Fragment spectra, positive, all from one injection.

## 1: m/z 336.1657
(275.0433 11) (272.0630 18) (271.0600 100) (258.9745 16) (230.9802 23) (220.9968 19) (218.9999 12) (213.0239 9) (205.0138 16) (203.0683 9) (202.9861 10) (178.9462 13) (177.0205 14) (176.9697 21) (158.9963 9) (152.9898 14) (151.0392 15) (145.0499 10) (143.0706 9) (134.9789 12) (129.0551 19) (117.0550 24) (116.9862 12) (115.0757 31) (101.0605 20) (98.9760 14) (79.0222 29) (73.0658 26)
Ion formula probably C14H26NO8+. This scan alone may not settle the call. Much of the strong signal is not assigned to this ion. RT = 2.8 min

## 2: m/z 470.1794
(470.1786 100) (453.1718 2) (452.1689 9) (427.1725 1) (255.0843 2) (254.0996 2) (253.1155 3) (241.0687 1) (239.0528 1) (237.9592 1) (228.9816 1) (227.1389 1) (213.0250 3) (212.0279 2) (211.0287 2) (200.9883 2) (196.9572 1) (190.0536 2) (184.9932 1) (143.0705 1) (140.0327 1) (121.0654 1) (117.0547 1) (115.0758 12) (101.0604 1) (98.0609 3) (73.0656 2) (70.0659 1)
C23H29NNaO8+; most likely C23H29NO8 as [M+Na]+. No structure assigned. Another ion of the same compound would help confirm this. Confidence 0.89. RT = 2.8 min.
Assigned peaks: 70.0659: C4H8N+; 73.0656: C4H9O+; 98.0609: C5H8NO+; 101.0604: C5H9O2+; 115.0758: C6H11O2+; 117.0547: C5H9O3+; 121.0654: C8H9O+; 140.0327: C4H7NNaO3+; 143.0705: C7H11O3+; 239.0528: C9H12NaO6+; 241.0687: C9H14NaO6+; 255.0843: C10H16NaO6+; 427.1725: C22H28NaO7+ (loss of HNCO); 452.1689: C23H27NNaO7+ (loss of H2O); 470.1786: precursor

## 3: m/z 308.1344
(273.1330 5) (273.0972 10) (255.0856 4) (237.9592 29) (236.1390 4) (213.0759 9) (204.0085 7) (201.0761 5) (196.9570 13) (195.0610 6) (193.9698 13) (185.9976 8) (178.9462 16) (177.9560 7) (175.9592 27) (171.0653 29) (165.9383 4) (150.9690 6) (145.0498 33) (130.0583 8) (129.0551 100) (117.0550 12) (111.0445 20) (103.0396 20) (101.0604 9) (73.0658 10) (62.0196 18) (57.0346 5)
C12H22NO8+; most likely C12H18O8 as [M+NH4]+. No structure assigned. Confidence 0.77. RT = 2.8 min.
Assigned peaks: 57.0346: C3H5O+; 73.0658: C4H9O+; 101.0604: C5H9O2+; 103.0396: C4H7O3+; 111.0445: C6H7O2+; 117.0550: C5H9O3+; 129.0551: C6H9O3+; 145.0498: C6H9O4+; 171.0653: C8H11O4+; 201.0761: C9H13O5+; 213.0759: C10H13O5+ (loss of C2H9NO3); 273.0972: C12H17O7+ (loss of H2O + NH3)

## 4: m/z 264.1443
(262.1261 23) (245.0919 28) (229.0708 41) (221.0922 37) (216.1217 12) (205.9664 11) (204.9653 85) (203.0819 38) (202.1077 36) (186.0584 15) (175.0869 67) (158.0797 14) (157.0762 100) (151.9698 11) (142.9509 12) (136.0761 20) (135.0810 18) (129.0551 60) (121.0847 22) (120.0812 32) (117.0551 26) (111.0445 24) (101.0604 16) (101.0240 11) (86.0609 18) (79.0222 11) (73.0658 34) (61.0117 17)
Ion formula probably C11H22NO6+. This scan alone may not settle the call. Much of the strong signal is not assigned to this ion. RT = 2.8 min

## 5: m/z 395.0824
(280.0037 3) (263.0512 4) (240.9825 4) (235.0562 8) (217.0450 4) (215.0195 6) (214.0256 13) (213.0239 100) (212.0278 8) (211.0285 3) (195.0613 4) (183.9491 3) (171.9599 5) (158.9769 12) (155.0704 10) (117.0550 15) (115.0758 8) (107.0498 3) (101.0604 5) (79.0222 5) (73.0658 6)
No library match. Formula: undetermined. Fragments with one fitting formula: 117.0550 C5H9O3+, 115.0758 C6H11O2+, 73.0658 C4H9O+. RT = 2.8 min

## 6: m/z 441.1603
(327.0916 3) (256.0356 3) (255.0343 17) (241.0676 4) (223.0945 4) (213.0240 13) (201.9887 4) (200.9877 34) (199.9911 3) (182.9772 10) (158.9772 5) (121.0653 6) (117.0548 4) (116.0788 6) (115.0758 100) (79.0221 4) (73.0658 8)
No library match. Formula: undetermined. Fragments with one fitting formula: 121.0653 C8H9O+, 115.0758 C6H11O2+, 73.0658 C4H9O+. RT = 2.8 min

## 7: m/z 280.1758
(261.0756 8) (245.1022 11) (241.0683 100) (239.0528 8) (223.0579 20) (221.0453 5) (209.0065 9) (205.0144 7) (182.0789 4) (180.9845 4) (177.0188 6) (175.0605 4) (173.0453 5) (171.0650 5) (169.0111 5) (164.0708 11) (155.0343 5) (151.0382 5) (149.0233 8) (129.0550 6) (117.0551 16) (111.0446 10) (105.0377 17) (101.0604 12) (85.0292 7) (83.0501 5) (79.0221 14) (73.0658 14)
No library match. Formula: undetermined. Fragments with one fitting formula: 117.0551 C5H9O3+, 101.0604 C5H9O2+, 83.0501 C5H7O+, 73.0658 C4H9O+. RT = 2.8 min

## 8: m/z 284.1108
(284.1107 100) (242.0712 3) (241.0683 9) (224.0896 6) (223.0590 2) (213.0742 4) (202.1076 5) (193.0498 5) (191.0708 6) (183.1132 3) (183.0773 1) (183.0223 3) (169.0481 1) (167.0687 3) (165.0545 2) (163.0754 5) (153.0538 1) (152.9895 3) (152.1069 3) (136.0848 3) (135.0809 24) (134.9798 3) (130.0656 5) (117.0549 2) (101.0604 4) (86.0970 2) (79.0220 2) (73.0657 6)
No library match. Formula candidates: C11H19NNaO6+ (score 0.10, explains 81%). Precursor loses C2H4O2 to 224.0896. Fragments with one fitting formula: 130.0656 C9H8N+, 117.0549 C5H9O3+, 101.0604 C5H9O2+, 86.0970 C5H12N+, 73.0657 C4H9O+. RT = 2.8 min

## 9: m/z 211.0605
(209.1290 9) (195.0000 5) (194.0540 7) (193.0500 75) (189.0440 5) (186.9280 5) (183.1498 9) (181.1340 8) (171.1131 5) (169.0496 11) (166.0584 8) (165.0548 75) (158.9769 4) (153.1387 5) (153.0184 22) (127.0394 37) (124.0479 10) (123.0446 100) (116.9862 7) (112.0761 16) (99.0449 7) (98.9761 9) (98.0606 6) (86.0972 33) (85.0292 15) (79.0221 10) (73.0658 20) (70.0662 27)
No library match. Formula: undetermined. Precursor loses H2O to 193.0500, C2H2O to 169.0496, CH2O2 to 165.0548. Fragments with one fitting formula: 127.0394 C6H7O3+, 123.0446 C7H7O2+, 99.0449 C5H7O2+, 85.0292 C4H5O2+, 73.0658 C4H9O+. RT = 2.8 min

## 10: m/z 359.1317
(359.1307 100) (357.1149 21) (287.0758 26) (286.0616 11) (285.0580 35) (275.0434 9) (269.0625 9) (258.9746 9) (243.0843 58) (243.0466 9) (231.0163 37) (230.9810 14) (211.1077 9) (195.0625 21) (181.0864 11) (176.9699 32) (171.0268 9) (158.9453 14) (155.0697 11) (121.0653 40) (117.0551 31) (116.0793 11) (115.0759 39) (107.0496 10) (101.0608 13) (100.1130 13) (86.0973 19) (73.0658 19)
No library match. Formula: undetermined. Fragments with one fitting formula: 121.0653 C8H9O+, 117.0551 C5H9O3+, 115.0759 C6H11O2+, 107.0496 C7H7O+, 101.0608 C5H9O2+, 100.1130 C6H14N+, 86.0973 C5H12N+, 73.0658 C4H9O+. RT = 2.8 min

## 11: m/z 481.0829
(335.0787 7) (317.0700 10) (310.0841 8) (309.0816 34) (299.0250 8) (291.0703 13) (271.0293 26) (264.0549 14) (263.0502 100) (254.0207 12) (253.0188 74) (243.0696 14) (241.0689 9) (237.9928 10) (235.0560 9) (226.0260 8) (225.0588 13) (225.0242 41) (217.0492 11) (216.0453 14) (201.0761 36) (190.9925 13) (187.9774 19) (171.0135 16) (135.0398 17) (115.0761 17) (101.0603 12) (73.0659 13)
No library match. Formula: undetermined. Fragments with one fitting formula: 115.0761 C6H11O2+, 101.0603 C5H9O2+. RT = 2.8 min

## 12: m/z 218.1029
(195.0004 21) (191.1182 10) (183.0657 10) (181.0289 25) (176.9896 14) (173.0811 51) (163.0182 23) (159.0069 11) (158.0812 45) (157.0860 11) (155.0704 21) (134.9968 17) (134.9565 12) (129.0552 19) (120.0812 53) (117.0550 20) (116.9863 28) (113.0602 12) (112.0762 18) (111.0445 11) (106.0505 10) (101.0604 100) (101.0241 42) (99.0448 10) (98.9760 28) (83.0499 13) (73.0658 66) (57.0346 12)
Ion formula probably C9H16NO5+. This spectrum alone may not be enough to confirm it. Confidence 0.76. RT = 2.8 min.
Assigned peaks: 57.0346: C3H5O+; 73.0658: C4H9O+; 83.0499: C5H7O+; 99.0448: C5H7O2+; 101.0241: C4H5O3+; 101.0604: C5H9O2+; 106.0505: C3H8NO3+; 111.0445: C6H7O2+; 112.0762: C6H10NO+; 113.0602: C6H9O2+; 117.0550: C5H9O3+; 120.0812: C8H10N+ (loss of CH6O5); 129.0552: C6H9O3+ (loss of C3H7NO2); 155.0704: C8H11O3+ (loss of CH5NO2); 157.0860: C8H13O3+ (loss of CH3NO2); 158.0812: C7H12NO3+ (loss of C2H4O2); 173.0811: C8H13O4+ (loss of CH3NO); 183.0657: C9H11O4+ (loss of H2O + NH3)

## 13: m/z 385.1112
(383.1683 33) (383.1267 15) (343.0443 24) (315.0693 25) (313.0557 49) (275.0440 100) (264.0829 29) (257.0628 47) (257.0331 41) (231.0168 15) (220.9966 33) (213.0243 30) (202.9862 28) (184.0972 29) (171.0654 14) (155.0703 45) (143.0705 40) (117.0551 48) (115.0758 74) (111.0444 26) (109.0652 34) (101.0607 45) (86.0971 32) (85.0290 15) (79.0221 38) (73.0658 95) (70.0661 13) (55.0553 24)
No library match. Formula candidates: C11H22N4O9P+ (score 0.17, explains 91%). Fragments with one fitting formula: 117.0551 C5H9O3+, 115.0758 C6H11O2+, 111.0444 C6H7O2+, 109.0652 C7H9O+, 101.0607 C5H9O2+, 86.0971 C5H12N+, 85.0290 C4H5O2+, 73.0658 C4H9O+, 70.0661 C4H8N+. RT = 2.9 min

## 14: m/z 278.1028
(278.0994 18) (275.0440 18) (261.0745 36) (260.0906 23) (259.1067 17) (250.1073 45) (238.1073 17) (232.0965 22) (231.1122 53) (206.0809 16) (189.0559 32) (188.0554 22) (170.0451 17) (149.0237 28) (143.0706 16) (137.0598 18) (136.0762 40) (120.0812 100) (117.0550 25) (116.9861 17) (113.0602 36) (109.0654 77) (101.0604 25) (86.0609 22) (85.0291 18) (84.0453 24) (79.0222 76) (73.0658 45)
C14H16NO5+; most likely C14H15NO5 as [M+H]+. No structure assigned. This scan alone may not settle the call. Confidence 0.71. RT = 2.9 min.
Assigned peaks: 73.0658: C4H9O+; 84.0453: C4H6NO+; 85.0291: C4H5O2+; 86.0609: C4H8NO+; 101.0604: C5H9O2+; 109.0654: C7H9O+; 113.0602: C6H9O2+; 117.0550: C5H9O3+; 120.0812: C8H10N+; 136.0762: C8H10NO+; 137.0598: C8H9O2+; 143.0706: C7H11O3+; 149.0237: C8H5O3+; 170.0451: C7H8NO4+; 188.0554: C7H10NO5+ (loss of C7H6); 189.0559: C11H9O3+ (loss of C3H7NO2); 250.1073: C13H16NO4+ (loss of CO)

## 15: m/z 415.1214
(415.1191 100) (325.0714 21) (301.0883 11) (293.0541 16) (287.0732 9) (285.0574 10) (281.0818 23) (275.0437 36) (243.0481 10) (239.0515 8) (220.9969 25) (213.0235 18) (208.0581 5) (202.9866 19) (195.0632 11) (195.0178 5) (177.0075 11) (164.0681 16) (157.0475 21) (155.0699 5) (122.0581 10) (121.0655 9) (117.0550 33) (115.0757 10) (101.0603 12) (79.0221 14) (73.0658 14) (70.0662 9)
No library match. Formula: undetermined. Fragments with one fitting formula: 121.0655 C8H9O+, 117.0550 C5H9O3+, 115.0757 C6H11O2+, 101.0603 C5H9O2+, 73.0658 C4H9O+, 70.0662 C4H8N+. RT = 2.9 min

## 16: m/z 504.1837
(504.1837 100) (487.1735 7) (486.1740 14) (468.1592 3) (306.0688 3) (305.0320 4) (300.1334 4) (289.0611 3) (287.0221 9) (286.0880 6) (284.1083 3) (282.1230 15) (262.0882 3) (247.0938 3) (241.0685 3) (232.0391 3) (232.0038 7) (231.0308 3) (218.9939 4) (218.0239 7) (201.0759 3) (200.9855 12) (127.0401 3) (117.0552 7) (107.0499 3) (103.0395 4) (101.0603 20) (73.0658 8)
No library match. Formula: undetermined. Precursor loses H2O to 486.1740. Fragments with one fitting formula: 127.0401 C6H7O3+, 117.0552 C5H9O3+, 107.0499 C7H7O+, 103.0395 C4H7O3+, 101.0603 C5H9O2+. RT = 2.9 min

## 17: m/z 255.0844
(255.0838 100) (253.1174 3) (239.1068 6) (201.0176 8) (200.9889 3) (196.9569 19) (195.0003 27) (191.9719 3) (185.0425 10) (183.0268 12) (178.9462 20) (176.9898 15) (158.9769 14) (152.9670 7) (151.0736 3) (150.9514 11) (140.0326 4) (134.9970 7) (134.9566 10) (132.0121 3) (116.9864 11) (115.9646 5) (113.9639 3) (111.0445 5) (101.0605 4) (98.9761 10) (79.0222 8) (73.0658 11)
Ion formula probably C10H16NaO6+. Another ion of the same compound would help confirm this. Much of the strong signal is not assigned to this ion. RT = 2.9 min

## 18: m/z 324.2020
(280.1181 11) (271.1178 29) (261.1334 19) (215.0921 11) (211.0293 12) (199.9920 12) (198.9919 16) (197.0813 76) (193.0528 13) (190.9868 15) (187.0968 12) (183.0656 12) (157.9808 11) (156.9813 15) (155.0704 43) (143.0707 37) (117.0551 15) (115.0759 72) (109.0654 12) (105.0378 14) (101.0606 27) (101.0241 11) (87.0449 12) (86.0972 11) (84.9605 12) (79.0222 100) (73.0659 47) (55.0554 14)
Ion formula probably C14H30NO7+. This spectrum alone may not be enough to confirm it. RT = 2.9 min

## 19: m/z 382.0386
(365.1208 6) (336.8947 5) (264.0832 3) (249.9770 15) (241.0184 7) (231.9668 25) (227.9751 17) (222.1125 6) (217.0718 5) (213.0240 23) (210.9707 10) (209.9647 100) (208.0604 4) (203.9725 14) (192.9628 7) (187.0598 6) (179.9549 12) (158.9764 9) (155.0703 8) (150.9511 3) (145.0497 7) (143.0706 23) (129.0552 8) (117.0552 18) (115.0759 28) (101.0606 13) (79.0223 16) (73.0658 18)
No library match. Formula: undetermined. Fragments with one fitting formula: 129.0552 C6H9O3+, 117.0552 C5H9O3+, 115.0759 C6H11O2+, 101.0606 C5H9O2+, 73.0658 C4H9O+. RT = 2.9 min

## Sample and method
Sample origin: Fusarium fujikuroi
Mass spectrometer: Q Exactive
Material: culture extract
Medium: low-nitrogen ICI medium (6 mM NH4NO3)
Treatment: conditioned medium of R. solanacearum ΔrmyA mutant (no ralsolamycin)
Study: Fusarium
